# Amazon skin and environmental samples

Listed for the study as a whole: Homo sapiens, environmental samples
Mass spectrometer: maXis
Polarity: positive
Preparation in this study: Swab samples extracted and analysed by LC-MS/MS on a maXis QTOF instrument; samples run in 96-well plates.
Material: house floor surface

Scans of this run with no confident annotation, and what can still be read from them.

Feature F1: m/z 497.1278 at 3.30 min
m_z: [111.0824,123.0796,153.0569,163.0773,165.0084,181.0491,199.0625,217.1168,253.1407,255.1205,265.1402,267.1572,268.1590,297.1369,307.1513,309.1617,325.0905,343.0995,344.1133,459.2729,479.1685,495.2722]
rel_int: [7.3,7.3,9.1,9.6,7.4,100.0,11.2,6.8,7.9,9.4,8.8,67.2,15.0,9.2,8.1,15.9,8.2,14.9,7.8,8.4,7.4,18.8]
Best ion formula, uncertain: C22H25O13+. A better scan would help confirm this.

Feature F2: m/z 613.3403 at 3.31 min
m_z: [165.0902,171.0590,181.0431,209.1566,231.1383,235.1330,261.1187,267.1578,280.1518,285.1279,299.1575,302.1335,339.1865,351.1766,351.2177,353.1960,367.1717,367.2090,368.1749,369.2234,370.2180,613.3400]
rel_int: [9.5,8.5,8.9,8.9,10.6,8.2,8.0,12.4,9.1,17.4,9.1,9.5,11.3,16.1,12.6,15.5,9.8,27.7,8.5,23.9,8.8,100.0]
Best ion formula, uncertain: C26H54NaO14+. This ion alone may not settle the call.

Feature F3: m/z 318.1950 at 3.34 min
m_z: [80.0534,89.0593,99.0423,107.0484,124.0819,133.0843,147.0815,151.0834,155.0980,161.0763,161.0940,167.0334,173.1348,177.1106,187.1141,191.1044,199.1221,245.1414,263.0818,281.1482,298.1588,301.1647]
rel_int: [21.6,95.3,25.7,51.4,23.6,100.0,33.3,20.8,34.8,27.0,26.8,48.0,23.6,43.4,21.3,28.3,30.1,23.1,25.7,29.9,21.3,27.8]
Fragments with one fitting formula: 89.0593 C4H9O2+. Possible markers: 89.0593 (polyethylene glycol unit). No formula scored well. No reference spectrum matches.

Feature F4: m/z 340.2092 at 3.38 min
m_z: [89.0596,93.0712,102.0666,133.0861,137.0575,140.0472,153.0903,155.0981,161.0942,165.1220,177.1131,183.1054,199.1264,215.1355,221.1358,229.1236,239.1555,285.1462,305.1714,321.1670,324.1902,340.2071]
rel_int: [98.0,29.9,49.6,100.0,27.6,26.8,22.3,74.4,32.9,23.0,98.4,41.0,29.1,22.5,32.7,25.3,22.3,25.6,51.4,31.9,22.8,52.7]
Precursor loses H2O + NH3 to 305.1714. Fragments with one fitting formula: 89.0596 C4H9O2+. Possible markers: 89.0596 (polyethylene glycol unit). No formula scored well. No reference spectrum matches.

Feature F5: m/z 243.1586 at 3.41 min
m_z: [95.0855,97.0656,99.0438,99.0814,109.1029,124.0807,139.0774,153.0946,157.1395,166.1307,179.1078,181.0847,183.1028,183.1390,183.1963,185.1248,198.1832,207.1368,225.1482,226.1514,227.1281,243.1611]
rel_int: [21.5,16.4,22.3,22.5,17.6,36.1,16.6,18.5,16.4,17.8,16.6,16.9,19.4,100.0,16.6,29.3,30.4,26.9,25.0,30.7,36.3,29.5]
Best ion formula, uncertain: C13H23O4+.

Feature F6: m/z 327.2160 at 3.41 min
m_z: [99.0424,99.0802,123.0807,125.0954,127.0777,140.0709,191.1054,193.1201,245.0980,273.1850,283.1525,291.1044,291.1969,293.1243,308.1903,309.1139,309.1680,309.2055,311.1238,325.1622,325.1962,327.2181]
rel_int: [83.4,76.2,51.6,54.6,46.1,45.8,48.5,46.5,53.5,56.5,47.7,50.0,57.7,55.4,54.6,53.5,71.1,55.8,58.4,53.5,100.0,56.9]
Best ion formula, uncertain: C18H31O5+. Some main peaks are unassigned, so the spectrum may be mixed.

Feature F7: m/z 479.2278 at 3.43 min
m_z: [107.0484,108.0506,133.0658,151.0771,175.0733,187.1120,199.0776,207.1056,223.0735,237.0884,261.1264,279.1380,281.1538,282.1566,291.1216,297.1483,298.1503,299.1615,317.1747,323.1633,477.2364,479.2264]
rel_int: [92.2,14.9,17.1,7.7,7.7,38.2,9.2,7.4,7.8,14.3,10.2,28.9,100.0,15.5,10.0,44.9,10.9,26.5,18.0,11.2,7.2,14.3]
ann: ["C7H7O+",null,"C9H9O+",null,null,"C13H15O+",null,null,null,null,"C19H17O+",null,"C19H21O2+ loss of C6H14O7",null,"C16H19O5+ loss of C9H16O4","C19H21O3+ loss of C6H14O6",null,null,"C19H25O4+ loss of C6H10O5",null,null,"precursor"]
Tentatively OCC1OC(OC(CCc2ccc(O)cc2)CC(O)CCc2ccc(O)cc2)C(O)C(O)C1O or a related isomer (C25H34O9, [M+H]+). Estimated probability 0.51.
Possible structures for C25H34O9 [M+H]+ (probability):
- OCC1OC(OC(CCc2ccc(O)cc2)CC(O)CCc2ccc(O)cc2)C(O)C(O)C1O 0.31
- OCC1OC(OC(CCc2ccc(O)cc2)C(O)CCCc2ccc(O)cc2)C(O)C(O)C1O 0.04
- not listed 0.65

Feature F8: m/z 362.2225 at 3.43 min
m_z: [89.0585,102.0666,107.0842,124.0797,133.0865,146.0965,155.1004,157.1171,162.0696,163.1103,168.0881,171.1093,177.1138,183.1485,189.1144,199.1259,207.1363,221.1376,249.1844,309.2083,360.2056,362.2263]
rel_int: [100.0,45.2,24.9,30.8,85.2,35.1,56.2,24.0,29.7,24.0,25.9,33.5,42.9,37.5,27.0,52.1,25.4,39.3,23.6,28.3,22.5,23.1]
Fragments with one fitting formula: 146.0965 C10H12N+, 133.0865 C6H13O3+. Possible markers: 133.0865 (polyethylene glycol unit). No formula scored well. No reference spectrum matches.

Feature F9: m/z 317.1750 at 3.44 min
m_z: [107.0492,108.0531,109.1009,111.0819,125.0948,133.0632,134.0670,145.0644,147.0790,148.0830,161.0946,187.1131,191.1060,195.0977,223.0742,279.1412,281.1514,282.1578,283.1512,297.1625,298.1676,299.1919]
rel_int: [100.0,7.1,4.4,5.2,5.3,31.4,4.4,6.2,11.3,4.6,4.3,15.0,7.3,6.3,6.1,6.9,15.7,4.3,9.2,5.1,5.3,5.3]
ann: ["C7H7O+",null,"C8H13+",null,null,null,null,"C10H9O+ loss of C9H16O3",null,null,null,null,"C12H15O2+ loss of C7H10O2",null,null,null,null,null,null,null,null,null]
Ion formula C19H25O4+; adduct and structure open. A better scan would help confirm this. Estimated probability 0.93.

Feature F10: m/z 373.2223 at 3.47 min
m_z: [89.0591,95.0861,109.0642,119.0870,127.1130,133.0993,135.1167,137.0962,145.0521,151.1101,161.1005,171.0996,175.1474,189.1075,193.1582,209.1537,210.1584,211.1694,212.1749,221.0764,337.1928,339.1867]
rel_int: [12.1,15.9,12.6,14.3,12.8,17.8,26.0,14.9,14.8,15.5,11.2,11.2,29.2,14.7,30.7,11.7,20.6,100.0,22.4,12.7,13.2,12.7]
ann: ["C4H9O2+","C7H11+","C7H9O+",null,null,null,"C10H15+","C9H13O+",null,null,null,null,"C13H19+ loss of C6H14O7",null,"C13H21O+ loss of C6H12O6","C13H21O2+ loss of C6H12O5",null,"C13H23O2+ loss of C6H10O5",null,null,null,null]
Ion C19H33O7+, likely [M+H]+ of C19H32O7; structure open. Class: Fatty Acyls. Estimated probability 0.85.

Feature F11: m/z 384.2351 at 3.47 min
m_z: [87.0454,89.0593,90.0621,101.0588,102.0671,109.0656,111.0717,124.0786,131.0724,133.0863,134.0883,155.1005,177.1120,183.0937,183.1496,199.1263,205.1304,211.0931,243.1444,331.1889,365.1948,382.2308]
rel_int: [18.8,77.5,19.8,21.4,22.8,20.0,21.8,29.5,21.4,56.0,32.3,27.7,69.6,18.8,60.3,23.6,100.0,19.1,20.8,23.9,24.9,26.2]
ann: [null,"C4H9O2+",null,"C5H9O2+",null,"C7H9O+",null,null,"C9H9N+•","C6H13O3+",null,null,"C8H17O4+",null,null,null,null,"C9H16NaO4+ loss of C9H19NO2",null,null,null,null]
Best ion formula, uncertain: C18H35NNaO6+. This ion alone may not settle the call. Estimated probability 0.68.

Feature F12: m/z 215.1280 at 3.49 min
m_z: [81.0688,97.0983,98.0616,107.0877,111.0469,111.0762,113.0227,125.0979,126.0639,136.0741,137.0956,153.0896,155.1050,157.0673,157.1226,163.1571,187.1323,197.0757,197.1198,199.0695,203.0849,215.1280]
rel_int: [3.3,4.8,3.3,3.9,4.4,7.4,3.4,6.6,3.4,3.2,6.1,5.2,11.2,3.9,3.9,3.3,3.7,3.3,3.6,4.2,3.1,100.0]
Best ion formula, uncertain: C11H19O4+.

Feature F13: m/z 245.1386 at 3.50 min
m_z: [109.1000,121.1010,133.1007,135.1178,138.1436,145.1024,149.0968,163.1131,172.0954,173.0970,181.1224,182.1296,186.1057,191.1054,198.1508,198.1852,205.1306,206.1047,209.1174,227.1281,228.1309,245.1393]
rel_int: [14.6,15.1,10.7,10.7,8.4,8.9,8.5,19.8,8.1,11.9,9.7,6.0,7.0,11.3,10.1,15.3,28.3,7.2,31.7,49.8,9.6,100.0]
ann: [null,"C9H13+ loss of C3H8O5","C10H13+ loss of C2H8O5","C10H15+ loss of C2H6O5",null,null,"C10H13O+ loss of C2H8O4",null,null,"C12H13O+ loss of H8O4","C11H17O2+ loss of CH2O2 + H2O",null,null,"C12H15O2+ loss of 3 H2O",null,null,null,null,"C12H17O3+ loss of 2 H2O","C12H19O4+ loss of H2O",null,"precursor"]
Best ion formula, uncertain: C12H21O5+. Estimated probability 0.89.

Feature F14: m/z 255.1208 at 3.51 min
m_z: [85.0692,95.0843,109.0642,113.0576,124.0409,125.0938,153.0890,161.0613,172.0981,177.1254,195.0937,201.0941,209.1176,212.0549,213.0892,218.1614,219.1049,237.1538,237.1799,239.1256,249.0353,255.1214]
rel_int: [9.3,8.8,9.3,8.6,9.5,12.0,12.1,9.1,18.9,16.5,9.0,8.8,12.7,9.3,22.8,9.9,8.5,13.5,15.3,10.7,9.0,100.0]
Best ion formula, uncertain: C11H20NaO5+. This ion alone may not settle the call.

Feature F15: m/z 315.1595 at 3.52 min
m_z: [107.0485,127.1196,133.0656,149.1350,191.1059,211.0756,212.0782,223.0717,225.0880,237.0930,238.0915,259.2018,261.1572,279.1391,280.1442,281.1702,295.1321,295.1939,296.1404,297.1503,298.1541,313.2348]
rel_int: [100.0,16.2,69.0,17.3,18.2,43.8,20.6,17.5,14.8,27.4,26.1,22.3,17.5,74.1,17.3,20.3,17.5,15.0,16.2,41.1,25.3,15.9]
Ion C19H23O4+, likely [M+H]+ of C19H22O4; structure open.
